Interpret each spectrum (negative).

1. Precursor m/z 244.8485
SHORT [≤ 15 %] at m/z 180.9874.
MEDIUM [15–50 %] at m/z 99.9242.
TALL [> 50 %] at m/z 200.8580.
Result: Likely inorganic or metal-containing ion. A better scan would help confirm this. Confidence 0.78. Retention 7.2 min. Energy setting: 21.5.

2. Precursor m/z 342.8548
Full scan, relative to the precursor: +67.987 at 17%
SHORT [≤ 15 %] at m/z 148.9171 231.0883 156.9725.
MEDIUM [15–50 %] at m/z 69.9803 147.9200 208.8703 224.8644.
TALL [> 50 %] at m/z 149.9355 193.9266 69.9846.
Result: Likely inorganic or metal-containing ion. Confidence 0.80. Retention 7.2 min. Energy setting: 21.5.

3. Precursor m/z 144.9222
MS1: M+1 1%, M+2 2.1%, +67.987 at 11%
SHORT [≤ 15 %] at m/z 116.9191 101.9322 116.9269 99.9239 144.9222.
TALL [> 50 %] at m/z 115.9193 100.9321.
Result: Likely inorganic or metal-containing ion. Confidence 0.80. Retention 7.2 min. Energy setting: 21.5.

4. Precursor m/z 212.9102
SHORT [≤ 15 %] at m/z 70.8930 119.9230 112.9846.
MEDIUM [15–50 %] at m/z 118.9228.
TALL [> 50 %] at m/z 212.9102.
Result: Likely inorganic or metal-containing ion. Confidence 0.80. Retention 7.2 min. Energy setting: 21.5.

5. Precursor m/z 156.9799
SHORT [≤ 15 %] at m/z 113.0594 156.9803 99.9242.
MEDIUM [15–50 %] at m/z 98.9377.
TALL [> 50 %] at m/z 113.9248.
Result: Likely inorganic or metal-containing ion. Confidence 0.80. Retention 7.3 min. Energy setting: 21.5.

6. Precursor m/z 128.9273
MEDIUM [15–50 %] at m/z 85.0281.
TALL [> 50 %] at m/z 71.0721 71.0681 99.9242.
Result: Likely inorganic or metal-containing ion. A better scan would help confirm this. Confidence 0.78. The spectrum may be mixed. Retention 7.2 min. Energy setting: 21.5.

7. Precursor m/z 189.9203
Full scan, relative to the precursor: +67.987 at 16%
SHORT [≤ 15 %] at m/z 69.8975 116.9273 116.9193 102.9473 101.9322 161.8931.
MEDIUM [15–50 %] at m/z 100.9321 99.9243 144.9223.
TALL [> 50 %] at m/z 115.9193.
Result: Likely inorganic or metal-containing ion. Confidence 0.80. Retention 7.2 min. Energy setting: 21.5.

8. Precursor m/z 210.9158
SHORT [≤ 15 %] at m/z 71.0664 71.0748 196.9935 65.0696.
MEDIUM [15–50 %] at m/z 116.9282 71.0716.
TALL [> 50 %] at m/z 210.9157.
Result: Likely inorganic or metal-containing ion. A better scan would help confirm this. Confidence 0.78. Retention 7.2 min. Energy setting: 21.5.

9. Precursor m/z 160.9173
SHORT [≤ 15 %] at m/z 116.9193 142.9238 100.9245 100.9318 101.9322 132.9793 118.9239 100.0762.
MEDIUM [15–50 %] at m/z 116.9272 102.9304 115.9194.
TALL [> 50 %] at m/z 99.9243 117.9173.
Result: Likely inorganic or metal-containing ion. Confidence 0.80. The spectrum may be mixed. Retention 7.2 min. Energy setting: 21.5.

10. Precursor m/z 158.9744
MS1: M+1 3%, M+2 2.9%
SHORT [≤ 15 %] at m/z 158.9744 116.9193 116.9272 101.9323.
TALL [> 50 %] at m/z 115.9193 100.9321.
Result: Likely inorganic or metal-containing ion. Confidence 0.80. Retention 7.2 min. Energy setting: 21.5.

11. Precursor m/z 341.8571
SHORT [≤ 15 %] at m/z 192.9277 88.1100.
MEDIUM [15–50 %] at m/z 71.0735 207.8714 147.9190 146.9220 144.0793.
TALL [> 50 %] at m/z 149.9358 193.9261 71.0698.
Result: Likely inorganic or metal-containing ion. Confidence 0.80. Retention 7.2 min. Energy setting: 21.5.

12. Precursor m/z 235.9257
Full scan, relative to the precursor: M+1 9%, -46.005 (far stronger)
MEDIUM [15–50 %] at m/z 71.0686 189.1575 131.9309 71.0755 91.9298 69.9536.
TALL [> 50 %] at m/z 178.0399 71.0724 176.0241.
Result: Likely inorganic or metal-containing ion. A better scan would help confirm this. Confidence 0.78. Retention 7.2 min. Energy setting: 21.5.

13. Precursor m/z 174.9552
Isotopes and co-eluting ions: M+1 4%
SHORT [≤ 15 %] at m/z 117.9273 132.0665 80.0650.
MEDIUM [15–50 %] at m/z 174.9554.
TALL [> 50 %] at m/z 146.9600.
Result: Likely inorganic or metal-containing ion. Confidence 0.65. Retention 7.2 min. Energy setting: 21.5.

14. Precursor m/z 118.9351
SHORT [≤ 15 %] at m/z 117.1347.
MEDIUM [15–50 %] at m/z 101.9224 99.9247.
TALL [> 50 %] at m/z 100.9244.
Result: Likely inorganic or metal-containing ion. A better scan would help confirm this. Confidence 0.78. The spectrum may be mixed. Retention 7.3 min. Energy setting: 21.5.

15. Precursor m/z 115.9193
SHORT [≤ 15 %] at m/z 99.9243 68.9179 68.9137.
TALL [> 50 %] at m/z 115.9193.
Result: Likely inorganic or metal-containing ion. A better scan would help confirm this. Confidence 0.78. Retention 7.2 min. Energy setting: 21.5.

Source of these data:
Sample origin: Solanum lycopersicum
MS platform: Thermo Q Exactive Plus Orbitrap
Sample: method: C30 reversed phase, negative mode; material: roots; treatment: control (no waterlogging); extract: isopropanol/chloroform/methanol lipid extraction; strain: Moneymaker; chromatography: Reversed phase; Thermo Accucore C30 (150 x 2.1mm,2.6um)
Title: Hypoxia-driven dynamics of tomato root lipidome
